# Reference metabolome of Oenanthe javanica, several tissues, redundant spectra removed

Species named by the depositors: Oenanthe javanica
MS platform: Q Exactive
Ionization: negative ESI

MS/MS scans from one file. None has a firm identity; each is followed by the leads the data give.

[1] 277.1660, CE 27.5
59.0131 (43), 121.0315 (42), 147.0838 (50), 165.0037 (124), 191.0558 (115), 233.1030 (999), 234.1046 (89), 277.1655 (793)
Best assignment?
Formula candidates: C13H25O6- 0.75. If right, neutral C13H26O6, [M-H]-. Under C13H25O6-: fragment formulas: 233.1030 C10H17O6-, 191.0558 C7H11O6-, 59.0131 C2H3O2-.

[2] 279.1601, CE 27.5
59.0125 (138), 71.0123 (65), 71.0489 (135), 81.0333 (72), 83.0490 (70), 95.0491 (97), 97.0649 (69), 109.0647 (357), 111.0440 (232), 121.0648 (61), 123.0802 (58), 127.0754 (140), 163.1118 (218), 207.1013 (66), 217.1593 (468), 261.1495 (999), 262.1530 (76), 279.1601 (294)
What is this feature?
Mass differences fit H2O to 261.1495.

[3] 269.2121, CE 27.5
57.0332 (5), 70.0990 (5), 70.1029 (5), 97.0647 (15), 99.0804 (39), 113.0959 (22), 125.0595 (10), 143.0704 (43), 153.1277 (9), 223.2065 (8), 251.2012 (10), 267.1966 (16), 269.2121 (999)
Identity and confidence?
Mass differences fit H2O to 251.2012, CH2O2 to 223.2065.

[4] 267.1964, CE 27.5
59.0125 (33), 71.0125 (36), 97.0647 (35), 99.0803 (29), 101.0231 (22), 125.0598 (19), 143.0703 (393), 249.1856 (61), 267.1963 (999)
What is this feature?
Tentative composition C16H27O3-. The call may need more than this one scan.

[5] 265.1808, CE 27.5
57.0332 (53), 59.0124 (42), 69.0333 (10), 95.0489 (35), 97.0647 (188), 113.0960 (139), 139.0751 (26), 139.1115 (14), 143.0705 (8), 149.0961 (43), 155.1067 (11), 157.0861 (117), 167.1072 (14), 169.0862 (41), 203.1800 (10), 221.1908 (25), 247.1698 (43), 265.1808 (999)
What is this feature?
Mass differences fit H2O to 247.1698, CO2 to 221.1908.

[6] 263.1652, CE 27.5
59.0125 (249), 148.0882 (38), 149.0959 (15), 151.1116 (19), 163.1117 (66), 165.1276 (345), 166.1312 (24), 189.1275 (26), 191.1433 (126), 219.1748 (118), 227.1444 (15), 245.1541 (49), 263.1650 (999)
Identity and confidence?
Mass differences fit H2O to 245.1541, CO2 to 219.1748.

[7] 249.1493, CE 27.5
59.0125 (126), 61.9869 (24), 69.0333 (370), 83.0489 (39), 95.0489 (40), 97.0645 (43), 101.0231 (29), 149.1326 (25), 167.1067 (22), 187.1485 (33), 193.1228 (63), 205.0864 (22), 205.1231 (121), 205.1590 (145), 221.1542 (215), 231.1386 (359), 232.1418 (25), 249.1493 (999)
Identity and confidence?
Tentative composition C15H21O3-. The call may need more than this one scan.

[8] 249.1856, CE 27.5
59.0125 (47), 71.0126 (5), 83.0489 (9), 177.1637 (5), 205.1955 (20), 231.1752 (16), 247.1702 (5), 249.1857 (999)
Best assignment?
Mass differences fit H2O to 231.1752, CO2 to 205.1955.

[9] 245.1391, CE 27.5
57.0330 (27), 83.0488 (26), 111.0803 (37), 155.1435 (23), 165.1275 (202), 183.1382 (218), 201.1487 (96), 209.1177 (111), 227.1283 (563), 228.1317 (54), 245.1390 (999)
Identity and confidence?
Tentative composition C12H21O5-. The call may need more than this one scan.
Assigned peaks: 245.1390 precursor | 227.1283 C12H19O4- (loss of H2O) | 209.1177 C12H17O3- (loss of 2 H2O) | 155.1435 C10H19O- (loss of C2H2O4)
Ranked candidates for C12H22O5 [M-H]-: 41% 3-hydroxydodecanedioic acid, O=C(O)CCCCCCCCC(O)CC(=O)O | 59% something else

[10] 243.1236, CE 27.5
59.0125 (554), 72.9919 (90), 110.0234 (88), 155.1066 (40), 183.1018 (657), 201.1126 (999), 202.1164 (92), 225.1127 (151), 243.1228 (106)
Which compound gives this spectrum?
Mass differences fit H2O to 225.1127, C2H2O to 201.1126, C2H4O2 to 183.1018.

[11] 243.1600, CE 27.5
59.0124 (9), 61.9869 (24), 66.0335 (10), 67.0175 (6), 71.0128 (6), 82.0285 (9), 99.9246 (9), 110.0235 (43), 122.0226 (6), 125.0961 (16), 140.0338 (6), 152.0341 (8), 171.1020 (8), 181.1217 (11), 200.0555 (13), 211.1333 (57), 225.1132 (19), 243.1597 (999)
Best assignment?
Ion formula C13H23O4-; adduct and structure open.

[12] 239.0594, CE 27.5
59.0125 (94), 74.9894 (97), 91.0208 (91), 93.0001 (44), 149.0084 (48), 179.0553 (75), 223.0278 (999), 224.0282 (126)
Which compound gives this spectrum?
Formula candidates: C8H15O6S- 0.17.

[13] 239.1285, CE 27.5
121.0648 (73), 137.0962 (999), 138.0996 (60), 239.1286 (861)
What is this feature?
Tentative composition C13H19O4-. The call may need more than this one scan.

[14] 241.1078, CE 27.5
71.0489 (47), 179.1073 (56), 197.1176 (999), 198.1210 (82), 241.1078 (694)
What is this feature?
Tentative composition C12H17O5-. The call may need more than this one scan.

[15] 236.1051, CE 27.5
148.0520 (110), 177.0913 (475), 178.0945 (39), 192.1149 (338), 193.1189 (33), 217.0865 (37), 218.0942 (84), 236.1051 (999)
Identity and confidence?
Mass differences fit H2O to 218.0942, CO2 to 192.1149.

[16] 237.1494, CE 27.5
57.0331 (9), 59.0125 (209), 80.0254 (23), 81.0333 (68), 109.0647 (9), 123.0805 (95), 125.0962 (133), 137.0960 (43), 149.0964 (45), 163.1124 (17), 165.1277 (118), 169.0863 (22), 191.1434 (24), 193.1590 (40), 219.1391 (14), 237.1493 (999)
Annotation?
Mass differences fit CO2 to 193.1590, CH2O2 to 191.1434, C5H8 to 169.0863.

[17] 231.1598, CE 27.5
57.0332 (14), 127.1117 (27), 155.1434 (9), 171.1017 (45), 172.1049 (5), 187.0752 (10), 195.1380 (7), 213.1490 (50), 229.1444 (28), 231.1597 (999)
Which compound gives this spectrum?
Mass differences fit H2O to 213.1490, 2 H2O to 195.1380.

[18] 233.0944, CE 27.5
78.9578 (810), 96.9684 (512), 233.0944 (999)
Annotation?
Likely formula C10H19O4P ([M-H]-, ion C10H18O4P-).

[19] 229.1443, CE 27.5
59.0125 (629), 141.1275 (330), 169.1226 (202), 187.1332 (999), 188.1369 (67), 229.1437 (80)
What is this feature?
Mass differences fit C2H2O to 187.1332, C2H4O2 to 169.1226.

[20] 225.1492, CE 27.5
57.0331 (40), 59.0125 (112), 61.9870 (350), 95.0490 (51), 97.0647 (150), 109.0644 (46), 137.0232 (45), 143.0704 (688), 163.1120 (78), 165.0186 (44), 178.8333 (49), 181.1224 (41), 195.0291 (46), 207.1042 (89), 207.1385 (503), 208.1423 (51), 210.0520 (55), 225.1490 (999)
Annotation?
Ion formula C13H21O3-; adduct and structure open.

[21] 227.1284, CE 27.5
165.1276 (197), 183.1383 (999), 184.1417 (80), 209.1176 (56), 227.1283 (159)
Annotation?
Tentative composition C12H19O4-. The call may need more than this one scan.

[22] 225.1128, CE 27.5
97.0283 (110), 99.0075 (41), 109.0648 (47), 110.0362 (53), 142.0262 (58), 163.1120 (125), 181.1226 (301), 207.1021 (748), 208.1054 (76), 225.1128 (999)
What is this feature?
Tentative composition C12H17O4-. The call may need more than this one scan.
Assigned peaks: 225.1128 precursor | 207.1021 C12H15O3- (loss of H2O)

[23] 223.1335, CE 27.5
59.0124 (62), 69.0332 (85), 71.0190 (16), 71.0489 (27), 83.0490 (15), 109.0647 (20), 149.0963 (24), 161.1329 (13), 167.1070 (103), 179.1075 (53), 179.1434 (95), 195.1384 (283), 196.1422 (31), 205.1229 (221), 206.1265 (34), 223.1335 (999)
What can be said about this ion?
Tentative composition C13H19O3-. The call may need more than this one scan.
Assigned peaks: 223.1335 precursor | 205.1229 C13H17O2- (loss of H2O) | 195.1384 C12H19O2- (loss of CO) | 179.1075 C11H15O2- (loss of C2H4O) | 167.1070 C10H15O2- (loss of C3H4O) | 161.1329 C12H17- (loss of CH2O3)

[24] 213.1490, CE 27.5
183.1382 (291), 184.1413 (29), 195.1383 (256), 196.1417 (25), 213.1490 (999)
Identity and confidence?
Mass differences fit H2O to 195.1383, CH2O to 183.1382.

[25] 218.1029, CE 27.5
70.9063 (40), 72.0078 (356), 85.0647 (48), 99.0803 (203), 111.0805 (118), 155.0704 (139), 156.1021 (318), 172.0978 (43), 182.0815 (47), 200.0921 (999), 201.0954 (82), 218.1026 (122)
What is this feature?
Ion formula C9H16NO5-; adduct and structure open.
